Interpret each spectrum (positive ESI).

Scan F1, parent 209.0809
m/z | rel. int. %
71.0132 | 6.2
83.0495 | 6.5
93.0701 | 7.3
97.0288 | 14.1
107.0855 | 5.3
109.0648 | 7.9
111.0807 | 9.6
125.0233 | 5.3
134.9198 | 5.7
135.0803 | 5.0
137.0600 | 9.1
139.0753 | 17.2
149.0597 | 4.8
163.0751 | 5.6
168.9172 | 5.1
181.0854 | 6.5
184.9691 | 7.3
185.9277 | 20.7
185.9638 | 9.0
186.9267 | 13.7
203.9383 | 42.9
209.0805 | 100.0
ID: By mass alone: 111.0807 C7H11O+, 109.0648 C7H9O+, 97.0288 C5H5O2+. Formula: undetermined. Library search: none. Retention 2.0 min.

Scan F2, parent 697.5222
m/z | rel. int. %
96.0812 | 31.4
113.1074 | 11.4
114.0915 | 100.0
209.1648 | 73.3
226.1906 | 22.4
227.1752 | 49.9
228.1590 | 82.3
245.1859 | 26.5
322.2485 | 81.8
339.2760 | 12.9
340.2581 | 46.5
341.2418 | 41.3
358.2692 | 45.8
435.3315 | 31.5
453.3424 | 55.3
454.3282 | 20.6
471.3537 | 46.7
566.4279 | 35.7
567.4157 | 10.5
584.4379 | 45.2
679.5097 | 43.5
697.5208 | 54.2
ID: By mass alone: 114.0915 C6H12NO+, 113.1074 C6H13N2+, 96.0812 C6H10N+. Formula: undetermined. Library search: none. Retention 2.0 min.

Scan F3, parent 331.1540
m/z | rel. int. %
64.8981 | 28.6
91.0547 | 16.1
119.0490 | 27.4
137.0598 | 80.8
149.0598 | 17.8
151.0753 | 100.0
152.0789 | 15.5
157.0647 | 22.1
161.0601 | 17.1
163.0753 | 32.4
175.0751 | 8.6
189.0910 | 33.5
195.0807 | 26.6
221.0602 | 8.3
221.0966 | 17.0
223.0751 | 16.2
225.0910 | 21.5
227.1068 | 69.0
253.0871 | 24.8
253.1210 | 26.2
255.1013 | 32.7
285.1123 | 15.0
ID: By mass alone: 91.0547 C7H7+. Formula: undetermined. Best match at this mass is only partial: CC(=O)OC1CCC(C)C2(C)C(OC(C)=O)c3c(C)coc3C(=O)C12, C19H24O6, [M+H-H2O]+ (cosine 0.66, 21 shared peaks). Retention 2.0 min.

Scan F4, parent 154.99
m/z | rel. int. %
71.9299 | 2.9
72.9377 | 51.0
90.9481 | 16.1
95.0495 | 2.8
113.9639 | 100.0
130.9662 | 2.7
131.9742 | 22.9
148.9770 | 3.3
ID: Likely inorganic or metal-containing ion. Estimated probability 0.80. Retention 2.0 min.

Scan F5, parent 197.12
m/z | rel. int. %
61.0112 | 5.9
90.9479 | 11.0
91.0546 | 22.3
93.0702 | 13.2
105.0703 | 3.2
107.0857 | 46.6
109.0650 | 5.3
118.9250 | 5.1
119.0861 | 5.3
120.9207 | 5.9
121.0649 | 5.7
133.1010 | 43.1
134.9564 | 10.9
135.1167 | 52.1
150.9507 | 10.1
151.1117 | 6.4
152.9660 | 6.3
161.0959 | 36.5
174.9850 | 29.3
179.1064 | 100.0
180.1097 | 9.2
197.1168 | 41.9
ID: By mass alone: 119.0861 C9H11+. Formula: undetermined. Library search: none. Retention 2.1 min.

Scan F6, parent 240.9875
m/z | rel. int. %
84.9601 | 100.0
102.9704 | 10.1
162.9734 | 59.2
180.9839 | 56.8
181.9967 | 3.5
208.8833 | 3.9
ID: Likely inorganic or metal-containing ion. Estimated probability 0.80. Retention 2.1 min.

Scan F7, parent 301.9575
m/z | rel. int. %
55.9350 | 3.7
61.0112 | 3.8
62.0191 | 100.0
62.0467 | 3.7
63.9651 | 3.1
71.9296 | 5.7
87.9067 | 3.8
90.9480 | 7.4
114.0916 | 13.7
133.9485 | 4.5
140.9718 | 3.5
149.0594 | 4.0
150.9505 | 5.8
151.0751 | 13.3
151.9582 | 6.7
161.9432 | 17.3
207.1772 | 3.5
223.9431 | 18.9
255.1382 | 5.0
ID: Likely inorganic or metal-containing ion. Estimated probability 0.80. Retention 2.1 min.

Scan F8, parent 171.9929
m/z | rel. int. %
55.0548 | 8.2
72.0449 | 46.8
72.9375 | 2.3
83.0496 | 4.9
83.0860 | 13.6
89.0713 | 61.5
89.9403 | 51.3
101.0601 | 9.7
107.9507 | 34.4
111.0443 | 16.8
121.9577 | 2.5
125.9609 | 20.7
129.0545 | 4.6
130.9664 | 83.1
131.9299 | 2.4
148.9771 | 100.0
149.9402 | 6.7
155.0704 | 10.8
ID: Likely inorganic or metal-containing ion. Estimated probability 0.80. Retention 2.1 min.

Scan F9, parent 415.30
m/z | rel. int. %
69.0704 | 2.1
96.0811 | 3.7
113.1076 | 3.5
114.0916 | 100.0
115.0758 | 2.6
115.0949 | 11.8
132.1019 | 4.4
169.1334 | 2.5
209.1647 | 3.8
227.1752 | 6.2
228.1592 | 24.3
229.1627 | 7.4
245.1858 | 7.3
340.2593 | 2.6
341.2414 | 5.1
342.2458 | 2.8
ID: Ion C21H40N3O5+, likely [M+H]+ of C21H39N3O5; structure open. What was isolated is the M+1 isotope of that ion. Estimated probability 0.84. Retention 2.1 min.

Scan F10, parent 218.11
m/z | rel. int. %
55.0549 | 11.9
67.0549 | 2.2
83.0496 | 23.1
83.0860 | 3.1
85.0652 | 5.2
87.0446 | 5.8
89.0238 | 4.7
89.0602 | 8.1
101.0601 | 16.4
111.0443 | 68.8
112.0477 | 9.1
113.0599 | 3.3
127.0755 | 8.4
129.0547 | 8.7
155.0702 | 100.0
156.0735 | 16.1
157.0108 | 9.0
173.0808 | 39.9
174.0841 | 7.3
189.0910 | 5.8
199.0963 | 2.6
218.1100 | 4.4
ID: [M+H]+ of C10H16O5; best candidate, uncertain: Lactone G (AA-DEG), O=C1CCCCC(=O)OCCOCCO1. What was isolated is the M+1 isotope of that ion. Estimated probability 0.54. Retention 2.1 min.

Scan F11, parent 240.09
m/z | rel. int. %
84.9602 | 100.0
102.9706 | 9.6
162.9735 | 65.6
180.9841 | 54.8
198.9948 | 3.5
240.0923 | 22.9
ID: Likely inorganic or metal-containing ion. Estimated probability 0.80. Retention 2.1 min.

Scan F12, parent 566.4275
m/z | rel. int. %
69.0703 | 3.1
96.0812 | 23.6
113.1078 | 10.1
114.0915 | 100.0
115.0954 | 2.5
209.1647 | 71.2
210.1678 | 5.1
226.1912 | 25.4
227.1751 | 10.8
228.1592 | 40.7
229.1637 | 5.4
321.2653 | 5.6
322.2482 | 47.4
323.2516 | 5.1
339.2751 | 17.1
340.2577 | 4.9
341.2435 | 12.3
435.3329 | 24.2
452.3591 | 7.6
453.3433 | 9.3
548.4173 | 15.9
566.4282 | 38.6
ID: By mass alone: 114.0915 C6H12NO+, 113.1078 C6H13N2+, 96.0812 C6H10N+. Formula: undetermined. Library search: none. Retention 2.1 min.

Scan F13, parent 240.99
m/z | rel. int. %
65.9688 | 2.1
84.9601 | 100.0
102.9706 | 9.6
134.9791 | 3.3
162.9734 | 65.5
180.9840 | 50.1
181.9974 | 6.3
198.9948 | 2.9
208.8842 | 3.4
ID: Likely inorganic or metal-containing ion. Estimated probability 0.80. Retention 2.1 min.

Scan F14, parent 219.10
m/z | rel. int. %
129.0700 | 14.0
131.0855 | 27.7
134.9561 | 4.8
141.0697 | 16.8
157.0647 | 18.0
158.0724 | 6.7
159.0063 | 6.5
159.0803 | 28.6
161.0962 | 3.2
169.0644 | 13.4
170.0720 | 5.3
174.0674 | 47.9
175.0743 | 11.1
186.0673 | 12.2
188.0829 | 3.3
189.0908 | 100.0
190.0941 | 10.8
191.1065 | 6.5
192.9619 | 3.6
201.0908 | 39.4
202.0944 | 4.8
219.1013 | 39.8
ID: By mass alone: 141.0697 C11H9+, 131.0855 C10H11+, 129.0700 C10H9+. Formula: undetermined. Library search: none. Retention 2.2 min.

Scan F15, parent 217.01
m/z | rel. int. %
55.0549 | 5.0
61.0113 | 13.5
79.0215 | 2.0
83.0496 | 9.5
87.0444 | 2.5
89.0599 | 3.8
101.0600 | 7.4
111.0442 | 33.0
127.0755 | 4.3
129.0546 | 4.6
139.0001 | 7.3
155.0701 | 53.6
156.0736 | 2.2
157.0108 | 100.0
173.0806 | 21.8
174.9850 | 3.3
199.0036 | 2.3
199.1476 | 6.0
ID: Formula: undetermined. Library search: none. Retention 2.2 min.

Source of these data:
Source: Euphorbiaceae
Mass spectrometer: Q-Exactive Plus
Preparation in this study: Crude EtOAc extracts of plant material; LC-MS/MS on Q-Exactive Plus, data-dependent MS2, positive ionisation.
Setting: New Caledonia
Extract: ethyl acetate
Method: Q-Exactive Plus, ddMS2, positive mode
Material: plant crude extract
Data set: New Caledonian Euphorbiaceae part2
